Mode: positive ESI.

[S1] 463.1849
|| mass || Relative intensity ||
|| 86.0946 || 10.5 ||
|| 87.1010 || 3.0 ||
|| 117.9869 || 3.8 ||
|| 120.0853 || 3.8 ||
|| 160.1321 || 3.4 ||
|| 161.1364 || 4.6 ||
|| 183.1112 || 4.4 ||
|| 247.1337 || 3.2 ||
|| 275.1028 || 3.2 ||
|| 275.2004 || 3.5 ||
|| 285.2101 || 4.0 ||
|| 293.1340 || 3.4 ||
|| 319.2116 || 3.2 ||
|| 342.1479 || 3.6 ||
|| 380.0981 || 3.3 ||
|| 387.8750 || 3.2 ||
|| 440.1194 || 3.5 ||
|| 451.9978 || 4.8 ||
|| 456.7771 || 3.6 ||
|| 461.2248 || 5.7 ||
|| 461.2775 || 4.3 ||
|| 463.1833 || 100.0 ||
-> Ion formula probably C24H28N2NaO6+. Another ion of the same compound would help confirm this. RT 237 s.

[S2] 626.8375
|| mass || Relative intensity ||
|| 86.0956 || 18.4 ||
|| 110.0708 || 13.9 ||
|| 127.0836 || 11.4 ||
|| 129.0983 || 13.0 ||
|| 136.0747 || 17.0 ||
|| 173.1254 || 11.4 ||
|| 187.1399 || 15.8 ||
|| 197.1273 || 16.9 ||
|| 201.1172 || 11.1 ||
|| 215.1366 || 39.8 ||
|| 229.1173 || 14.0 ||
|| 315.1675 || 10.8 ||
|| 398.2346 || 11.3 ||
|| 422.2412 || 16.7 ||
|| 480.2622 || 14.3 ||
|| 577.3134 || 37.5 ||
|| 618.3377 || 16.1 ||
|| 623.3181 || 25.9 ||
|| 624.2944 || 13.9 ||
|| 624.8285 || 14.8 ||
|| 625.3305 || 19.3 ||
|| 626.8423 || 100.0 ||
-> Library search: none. No confident formula. Fragments with one fitting formula: 86.0956 C5H12N+. Possible markers: 86.0956 (leucine or isoleucine immonium). RT 193 s.

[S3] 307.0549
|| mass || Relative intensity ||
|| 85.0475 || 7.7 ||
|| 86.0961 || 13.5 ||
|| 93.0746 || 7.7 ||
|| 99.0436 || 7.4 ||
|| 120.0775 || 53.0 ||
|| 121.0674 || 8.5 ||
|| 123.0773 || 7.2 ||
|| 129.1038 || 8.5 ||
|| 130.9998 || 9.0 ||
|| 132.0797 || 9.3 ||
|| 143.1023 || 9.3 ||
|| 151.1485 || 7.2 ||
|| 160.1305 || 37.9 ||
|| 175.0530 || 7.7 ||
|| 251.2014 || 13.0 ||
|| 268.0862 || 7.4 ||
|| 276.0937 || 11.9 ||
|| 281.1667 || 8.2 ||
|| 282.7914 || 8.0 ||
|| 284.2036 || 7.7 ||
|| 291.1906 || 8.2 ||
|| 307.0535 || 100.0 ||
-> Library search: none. No confident formula. Fragments with one fitting formula: 86.0961 C5H12N+. Possible markers: 86.0961 (leucine or isoleucine immonium). RT 231 s.

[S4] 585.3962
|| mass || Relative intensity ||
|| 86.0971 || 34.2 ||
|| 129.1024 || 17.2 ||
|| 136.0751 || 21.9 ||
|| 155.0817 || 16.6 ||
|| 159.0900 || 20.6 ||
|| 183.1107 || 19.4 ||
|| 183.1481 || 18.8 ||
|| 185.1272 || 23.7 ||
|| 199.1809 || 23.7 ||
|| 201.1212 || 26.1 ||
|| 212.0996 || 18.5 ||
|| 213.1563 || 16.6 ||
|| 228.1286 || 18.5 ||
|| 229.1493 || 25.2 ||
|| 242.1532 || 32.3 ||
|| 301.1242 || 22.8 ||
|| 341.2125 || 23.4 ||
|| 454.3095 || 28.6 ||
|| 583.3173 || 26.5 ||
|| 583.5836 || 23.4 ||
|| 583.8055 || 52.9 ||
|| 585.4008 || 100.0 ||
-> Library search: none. No confident formula. Fragments with one fitting formula: 159.0900 C10H11N2+, 136.0751 C8H10NO+. Possible markers: 159.0900 (tryptophan immonium), 136.0751 (tyrosine immonium). RT 227 s.

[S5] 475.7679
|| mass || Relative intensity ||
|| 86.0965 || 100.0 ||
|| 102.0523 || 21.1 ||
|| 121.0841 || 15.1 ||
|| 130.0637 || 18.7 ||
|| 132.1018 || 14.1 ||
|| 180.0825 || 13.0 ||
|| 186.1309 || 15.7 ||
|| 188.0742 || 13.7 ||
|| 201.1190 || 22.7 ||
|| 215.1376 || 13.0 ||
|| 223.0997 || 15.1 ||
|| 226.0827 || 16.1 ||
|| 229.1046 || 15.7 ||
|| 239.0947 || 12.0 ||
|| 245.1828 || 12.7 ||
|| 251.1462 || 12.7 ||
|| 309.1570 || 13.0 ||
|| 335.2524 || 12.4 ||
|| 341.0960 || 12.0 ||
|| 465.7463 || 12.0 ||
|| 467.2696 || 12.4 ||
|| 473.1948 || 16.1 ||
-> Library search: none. No confident formula. Fragments with one fitting formula: 132.1018 C6H14NO2+, 130.0637 C9H8N+, 121.0841 C5H13O3+, 86.0965 C5H12N+. Possible markers: 130.0637 (indole methylene), 86.0965 (leucine or isoleucine immonium). RT 234 s.

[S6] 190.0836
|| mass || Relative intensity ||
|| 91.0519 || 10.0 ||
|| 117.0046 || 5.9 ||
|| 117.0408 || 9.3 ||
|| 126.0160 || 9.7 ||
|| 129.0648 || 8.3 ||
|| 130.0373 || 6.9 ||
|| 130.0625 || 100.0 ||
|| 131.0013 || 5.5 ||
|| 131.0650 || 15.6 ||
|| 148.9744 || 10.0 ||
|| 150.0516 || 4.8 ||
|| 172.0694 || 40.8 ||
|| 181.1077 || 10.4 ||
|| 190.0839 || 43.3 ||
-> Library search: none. No confident formula. Mass differences fit C2H4O2 to 130.0625. RT 229 s.

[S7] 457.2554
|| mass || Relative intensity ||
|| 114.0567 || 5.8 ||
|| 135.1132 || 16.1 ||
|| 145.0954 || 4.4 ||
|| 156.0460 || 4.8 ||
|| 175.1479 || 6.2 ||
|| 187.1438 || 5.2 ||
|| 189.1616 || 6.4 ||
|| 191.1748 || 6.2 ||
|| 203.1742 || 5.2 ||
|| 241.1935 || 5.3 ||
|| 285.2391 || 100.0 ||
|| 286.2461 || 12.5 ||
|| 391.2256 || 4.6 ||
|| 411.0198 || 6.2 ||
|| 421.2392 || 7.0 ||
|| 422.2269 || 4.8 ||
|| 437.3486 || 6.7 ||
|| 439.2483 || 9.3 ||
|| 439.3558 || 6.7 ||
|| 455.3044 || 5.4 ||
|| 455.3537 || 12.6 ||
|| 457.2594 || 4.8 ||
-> Likely the lipid LPG 14:0 (C20H41O9P, [M+H]+). RT 419 s.
Assigned peaks: 285.2391 C17H33O3+; 241.1935 C18H25+; 189.1616 C14H21+

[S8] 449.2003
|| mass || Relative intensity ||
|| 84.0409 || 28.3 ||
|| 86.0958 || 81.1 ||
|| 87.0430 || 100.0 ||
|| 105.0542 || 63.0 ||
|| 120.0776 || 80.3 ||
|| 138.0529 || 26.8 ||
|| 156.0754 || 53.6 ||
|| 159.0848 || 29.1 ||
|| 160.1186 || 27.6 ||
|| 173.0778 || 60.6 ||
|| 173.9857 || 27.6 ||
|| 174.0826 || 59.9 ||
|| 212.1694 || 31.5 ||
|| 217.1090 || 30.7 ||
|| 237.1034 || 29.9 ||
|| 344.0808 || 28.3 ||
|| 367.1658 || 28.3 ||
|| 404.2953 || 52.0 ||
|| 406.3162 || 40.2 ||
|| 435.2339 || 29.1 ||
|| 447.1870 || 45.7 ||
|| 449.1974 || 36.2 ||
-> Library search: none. No confident formula. Fragments with one fitting formula: 105.0542 C4H9O3+, 87.0430 C4H7O2+, 86.0958 C5H12N+. Possible markers: 86.0958 (leucine or isoleucine immonium). RT 247 s.

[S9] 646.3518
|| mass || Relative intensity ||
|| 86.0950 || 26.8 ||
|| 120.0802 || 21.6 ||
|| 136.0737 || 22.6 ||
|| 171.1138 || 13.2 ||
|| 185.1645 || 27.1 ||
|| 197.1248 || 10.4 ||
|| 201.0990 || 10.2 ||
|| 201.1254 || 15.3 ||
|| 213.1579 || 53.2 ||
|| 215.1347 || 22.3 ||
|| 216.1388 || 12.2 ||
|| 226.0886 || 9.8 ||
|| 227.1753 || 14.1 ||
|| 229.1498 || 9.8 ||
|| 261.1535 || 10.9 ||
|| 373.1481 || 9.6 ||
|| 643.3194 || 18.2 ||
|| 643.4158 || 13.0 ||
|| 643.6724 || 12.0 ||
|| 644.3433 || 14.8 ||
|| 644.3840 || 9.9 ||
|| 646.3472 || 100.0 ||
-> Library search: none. No confident formula. Fragments with one fitting formula: 120.0802 C8H10N+, 86.0950 C5H12N+. Possible markers: 120.0802 (phenylalanine immonium), 86.0950 (leucine or isoleucine immonium). RT 202 s.

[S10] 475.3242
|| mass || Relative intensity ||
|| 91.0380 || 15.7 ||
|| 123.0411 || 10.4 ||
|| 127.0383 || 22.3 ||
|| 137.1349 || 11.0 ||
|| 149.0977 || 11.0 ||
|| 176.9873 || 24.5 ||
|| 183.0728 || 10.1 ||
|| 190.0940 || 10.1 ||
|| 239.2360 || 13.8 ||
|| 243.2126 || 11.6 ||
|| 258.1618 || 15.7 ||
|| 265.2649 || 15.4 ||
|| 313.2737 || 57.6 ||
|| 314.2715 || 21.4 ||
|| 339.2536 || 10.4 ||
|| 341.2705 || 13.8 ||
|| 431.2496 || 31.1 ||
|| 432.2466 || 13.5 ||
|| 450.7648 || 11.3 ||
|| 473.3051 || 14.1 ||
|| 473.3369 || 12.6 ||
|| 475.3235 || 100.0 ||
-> Ion formula probably C25H47O8+. RT 492 s.

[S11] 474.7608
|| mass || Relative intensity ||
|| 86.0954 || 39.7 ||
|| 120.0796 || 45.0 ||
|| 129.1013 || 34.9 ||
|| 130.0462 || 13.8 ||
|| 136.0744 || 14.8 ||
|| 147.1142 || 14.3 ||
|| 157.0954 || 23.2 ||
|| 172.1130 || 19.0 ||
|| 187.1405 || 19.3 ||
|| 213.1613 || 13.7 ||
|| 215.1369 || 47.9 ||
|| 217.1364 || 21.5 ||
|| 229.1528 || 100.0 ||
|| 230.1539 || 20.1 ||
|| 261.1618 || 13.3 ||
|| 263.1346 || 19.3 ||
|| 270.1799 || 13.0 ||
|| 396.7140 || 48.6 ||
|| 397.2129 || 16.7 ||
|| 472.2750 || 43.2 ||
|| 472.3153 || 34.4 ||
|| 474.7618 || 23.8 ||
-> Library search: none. No confident formula. Mass differences fit C6H6 to 396.7140. Fragments with one fitting formula: 120.0796 C8H10N+, 86.0954 C5H12N+. Possible markers: 120.0796 (phenylalanine immonium), 86.0954 (leucine or isoleucine immonium). RT 192 s.

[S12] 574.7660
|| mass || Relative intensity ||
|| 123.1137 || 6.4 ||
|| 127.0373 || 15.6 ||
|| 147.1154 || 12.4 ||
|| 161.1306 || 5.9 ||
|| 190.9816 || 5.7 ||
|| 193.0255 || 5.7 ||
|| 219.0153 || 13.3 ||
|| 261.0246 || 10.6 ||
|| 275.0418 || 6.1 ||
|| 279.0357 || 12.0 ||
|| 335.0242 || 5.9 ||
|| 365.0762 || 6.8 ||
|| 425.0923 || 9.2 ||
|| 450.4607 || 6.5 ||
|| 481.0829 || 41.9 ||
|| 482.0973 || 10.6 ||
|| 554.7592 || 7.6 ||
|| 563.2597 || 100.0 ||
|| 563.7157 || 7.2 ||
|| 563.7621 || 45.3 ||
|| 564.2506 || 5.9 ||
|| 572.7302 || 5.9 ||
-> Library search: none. No confident formula. Fragments with one fitting formula: 161.1306 C12H17+, 147.1154 C11H15+. RT 375 s.

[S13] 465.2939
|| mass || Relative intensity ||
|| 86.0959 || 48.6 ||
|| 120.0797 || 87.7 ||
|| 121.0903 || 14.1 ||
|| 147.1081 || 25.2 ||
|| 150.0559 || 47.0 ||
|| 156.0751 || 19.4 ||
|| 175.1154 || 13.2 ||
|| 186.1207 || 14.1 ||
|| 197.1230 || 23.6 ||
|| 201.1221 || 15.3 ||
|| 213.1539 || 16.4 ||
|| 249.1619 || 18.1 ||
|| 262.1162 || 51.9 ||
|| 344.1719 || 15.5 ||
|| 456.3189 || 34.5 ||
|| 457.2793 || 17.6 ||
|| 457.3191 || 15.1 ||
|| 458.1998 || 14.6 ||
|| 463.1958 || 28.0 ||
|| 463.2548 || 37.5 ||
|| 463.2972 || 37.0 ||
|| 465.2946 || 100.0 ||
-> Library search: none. No confident formula. Fragments with one fitting formula: 120.0797 C8H10N+, 86.0959 C5H12N+. Possible markers: 120.0797 (phenylalanine immonium), 86.0959 (leucine or isoleucine immonium). RT 215 s.

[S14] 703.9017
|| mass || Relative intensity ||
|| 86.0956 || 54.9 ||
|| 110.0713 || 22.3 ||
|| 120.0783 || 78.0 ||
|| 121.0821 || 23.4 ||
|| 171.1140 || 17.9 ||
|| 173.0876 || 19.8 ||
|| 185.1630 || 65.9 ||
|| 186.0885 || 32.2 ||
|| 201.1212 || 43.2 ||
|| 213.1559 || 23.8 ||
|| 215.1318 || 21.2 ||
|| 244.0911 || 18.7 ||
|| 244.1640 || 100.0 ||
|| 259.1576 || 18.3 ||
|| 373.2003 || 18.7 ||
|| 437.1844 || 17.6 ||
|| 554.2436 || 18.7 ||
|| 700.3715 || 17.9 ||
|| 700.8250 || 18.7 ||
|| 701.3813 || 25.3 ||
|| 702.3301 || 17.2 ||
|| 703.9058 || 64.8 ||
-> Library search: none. No confident formula. Fragments with one fitting formula: 86.0956 C5H12N+. Possible markers: 86.0956 (leucine or isoleucine immonium). RT 273 s.

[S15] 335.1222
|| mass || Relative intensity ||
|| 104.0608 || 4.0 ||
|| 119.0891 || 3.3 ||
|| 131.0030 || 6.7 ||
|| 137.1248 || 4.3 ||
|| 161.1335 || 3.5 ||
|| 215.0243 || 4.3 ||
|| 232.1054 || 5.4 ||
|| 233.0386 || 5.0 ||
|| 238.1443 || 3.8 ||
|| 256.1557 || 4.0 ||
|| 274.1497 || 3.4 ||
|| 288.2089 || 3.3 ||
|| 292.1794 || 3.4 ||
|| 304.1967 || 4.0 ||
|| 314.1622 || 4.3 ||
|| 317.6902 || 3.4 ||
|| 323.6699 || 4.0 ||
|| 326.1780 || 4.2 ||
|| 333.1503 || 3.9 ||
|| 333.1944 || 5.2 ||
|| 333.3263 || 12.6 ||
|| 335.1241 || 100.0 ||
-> Ion formula C19H20NaO4+; adduct and structure open. Another ion of the same compound would help confirm this. RT 483 s.

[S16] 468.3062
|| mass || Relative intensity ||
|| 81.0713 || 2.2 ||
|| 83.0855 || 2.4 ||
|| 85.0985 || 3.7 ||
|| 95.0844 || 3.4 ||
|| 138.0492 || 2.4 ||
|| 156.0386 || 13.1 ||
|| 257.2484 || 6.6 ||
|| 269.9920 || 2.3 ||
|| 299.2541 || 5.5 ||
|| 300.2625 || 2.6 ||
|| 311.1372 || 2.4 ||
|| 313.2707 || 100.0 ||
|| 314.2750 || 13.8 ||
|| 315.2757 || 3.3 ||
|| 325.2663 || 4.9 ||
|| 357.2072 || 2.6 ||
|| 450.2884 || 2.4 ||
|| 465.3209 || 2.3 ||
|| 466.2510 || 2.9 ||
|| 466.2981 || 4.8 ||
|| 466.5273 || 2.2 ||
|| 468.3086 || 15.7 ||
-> Ion formula probably C22H47NO7P+. This scan alone may not settle the call. RT 446 s.
Assigned peaks: 468.3086 precursor; 313.2707 C19H37O3+; 299.2541 C18H35O3+

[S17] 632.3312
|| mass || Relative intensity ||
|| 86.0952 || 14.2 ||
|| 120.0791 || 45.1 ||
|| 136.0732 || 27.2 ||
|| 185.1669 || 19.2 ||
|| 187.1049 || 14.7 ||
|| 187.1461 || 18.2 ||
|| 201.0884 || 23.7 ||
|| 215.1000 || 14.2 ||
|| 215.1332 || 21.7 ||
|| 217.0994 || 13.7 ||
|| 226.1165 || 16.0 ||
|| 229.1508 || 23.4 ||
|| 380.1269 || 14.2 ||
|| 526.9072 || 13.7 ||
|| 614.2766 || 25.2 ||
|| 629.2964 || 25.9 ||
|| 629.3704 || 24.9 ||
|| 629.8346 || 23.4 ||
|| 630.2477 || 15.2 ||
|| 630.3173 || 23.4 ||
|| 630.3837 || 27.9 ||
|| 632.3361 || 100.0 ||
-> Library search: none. No confident formula. Fragments with one fitting formula: 120.0791 C8H10N+, 86.0952 C5H12N+. Possible markers: 120.0791 (phenylalanine immonium), 86.0952 (leucine or isoleucine immonium). RT 195 s.

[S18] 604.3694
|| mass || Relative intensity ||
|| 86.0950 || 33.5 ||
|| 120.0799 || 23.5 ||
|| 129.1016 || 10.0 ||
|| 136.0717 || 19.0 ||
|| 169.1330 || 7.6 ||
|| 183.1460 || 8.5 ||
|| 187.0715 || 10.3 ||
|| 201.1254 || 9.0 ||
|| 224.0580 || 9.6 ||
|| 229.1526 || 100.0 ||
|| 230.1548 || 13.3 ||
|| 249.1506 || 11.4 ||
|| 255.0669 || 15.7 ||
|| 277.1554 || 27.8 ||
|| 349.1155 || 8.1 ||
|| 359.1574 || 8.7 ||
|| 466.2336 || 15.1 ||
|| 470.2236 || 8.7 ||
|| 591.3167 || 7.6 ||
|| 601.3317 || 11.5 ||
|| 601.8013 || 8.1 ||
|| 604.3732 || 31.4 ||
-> Ion formula probably C31H50N5O7+. RT 223 s.
Assigned peaks: 466.2336 C28H34O6+•; 359.1574 C19H23N2O5+; 277.1554 C20H21O+; 249.1506 C18H19N+•; 229.1526 C11H21N2O3+; 201.1254 C14H17O+; 187.0715 C10H9N3O+•; 169.1330 C9H17N2O+; 129.1016 C6H13N2O+; 120.0799 C8H10N+; 86.0950 C5H12N+
Possible structures for C31H49N5O7 [M+H]+ (probability): CCC(C)C(NC(=O)C1CCCN1C(=O)C(NC(=O)C(Cc1ccc(O)cc1)NC(=O)C(N)CC(C)C)C(C)C)C(=O)O (in silico), p=0.11; CCC(C)C(NC(=O)C(N)Cc1ccc(O)cc1)C(=O)NC(C(=O)N1CCCC1C(=O)NC(CC(C)C)C(=O)O)C(C)C, p=0.05; other, p=0.84

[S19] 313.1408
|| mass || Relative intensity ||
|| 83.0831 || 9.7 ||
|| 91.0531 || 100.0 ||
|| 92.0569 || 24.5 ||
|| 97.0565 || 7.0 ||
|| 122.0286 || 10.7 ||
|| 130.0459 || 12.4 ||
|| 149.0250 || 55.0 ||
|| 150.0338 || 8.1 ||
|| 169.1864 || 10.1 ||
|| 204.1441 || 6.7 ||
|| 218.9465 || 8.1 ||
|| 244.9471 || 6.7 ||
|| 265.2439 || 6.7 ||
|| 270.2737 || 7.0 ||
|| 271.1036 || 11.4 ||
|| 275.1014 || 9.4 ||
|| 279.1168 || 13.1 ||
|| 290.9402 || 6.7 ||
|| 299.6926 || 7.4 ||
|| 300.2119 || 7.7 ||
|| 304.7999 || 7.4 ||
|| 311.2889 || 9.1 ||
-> [M+H]+ of C19H20O4; a weak lead is Benzyl butyl phthalate, CCCCOC(=O)c1ccccc1C(=O)OCc1ccccc1 or something close to it. Much of the strong signal is not assigned to this ion. RT 484 s.

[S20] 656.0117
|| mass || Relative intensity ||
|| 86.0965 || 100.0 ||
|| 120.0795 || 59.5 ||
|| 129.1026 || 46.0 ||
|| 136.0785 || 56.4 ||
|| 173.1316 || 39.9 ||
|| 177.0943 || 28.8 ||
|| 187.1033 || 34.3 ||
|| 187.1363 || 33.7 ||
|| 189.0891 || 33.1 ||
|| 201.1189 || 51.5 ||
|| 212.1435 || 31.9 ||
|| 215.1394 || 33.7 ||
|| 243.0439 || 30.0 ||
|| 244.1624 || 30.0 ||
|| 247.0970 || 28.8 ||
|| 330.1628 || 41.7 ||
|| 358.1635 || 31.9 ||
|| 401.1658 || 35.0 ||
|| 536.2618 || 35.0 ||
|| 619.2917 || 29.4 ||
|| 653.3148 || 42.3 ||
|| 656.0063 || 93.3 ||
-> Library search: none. No confident formula. Fragments with one fitting formula: 173.1316 C13H17+, 120.0795 C8H10N+, 86.0965 C5H12N+. Possible markers: 120.0795 (phenylalanine immonium), 86.0965 (leucine or isoleucine immonium). RT 252 s.

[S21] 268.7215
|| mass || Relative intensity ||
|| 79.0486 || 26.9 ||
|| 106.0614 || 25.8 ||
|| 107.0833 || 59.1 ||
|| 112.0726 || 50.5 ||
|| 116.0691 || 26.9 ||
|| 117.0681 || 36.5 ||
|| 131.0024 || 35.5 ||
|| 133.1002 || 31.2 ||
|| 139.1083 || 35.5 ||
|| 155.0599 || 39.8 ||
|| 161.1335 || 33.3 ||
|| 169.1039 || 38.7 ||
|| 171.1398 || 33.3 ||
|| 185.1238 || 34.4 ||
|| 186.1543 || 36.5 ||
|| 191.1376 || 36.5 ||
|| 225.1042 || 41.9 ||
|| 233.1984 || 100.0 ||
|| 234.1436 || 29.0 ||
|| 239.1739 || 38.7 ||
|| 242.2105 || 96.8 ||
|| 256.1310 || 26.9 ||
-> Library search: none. No confident formula. RT 233 s.

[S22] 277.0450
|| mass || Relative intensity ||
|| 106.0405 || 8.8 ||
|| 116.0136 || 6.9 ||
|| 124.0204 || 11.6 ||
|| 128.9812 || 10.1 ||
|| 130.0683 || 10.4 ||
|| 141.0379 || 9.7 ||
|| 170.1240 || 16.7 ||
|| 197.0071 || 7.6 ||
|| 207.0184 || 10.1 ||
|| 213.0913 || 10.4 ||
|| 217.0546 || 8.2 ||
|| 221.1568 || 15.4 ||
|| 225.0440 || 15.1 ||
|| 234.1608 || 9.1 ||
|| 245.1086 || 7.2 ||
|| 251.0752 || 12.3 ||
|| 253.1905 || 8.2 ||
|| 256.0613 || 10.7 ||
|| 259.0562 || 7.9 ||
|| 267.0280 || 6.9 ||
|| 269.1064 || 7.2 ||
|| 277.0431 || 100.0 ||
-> Ion formula probably C15H10NaO4+. Another ion of the same compound would help confirm this. RT 224 s.

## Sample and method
Organism or sample type: Mus musculus
MS platform: maXis
Preparation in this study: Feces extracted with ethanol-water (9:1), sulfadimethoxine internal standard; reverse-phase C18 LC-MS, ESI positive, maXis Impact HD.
Sample: treatment: normal chow diet; strain: C57Bl/6; health: NASH,lean, adenomas; method: reverse phase C18, ESI positive, maXis Impact HD; extract: ethanol-water (9:1); time: 11 months; material: feces; genotype: wild type; antibiotics: none
Data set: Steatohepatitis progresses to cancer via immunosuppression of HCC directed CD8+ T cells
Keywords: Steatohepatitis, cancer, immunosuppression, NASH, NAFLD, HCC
